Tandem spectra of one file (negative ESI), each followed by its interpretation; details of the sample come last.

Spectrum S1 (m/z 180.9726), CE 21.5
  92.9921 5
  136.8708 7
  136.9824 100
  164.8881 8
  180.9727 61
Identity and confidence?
Reads as inorganic or metal-containing ion. RT = 149 s

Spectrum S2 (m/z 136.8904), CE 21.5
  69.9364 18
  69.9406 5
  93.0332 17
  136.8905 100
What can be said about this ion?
Reads as inorganic or metal-containing ion. This scan alone may not settle the call. RT = 149 s

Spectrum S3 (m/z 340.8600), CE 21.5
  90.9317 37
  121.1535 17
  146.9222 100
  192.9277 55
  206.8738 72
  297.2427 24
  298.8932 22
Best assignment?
Reads as inorganic or metal-containing ion. The spectrum may be mixed. RT = 149 s

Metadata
Source: Solanum lycopersicum
MS platform: Thermo Q Exactive Plus Orbitrap
Preparation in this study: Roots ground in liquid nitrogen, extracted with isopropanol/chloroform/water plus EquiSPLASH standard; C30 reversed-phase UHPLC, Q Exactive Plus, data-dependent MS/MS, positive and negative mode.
Strain: Moneymaker
Extract: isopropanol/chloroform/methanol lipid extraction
Treatment: hypoxia (48 h waterlogging)
Material: roots
Method: C30 reversed phase, negative mode
Data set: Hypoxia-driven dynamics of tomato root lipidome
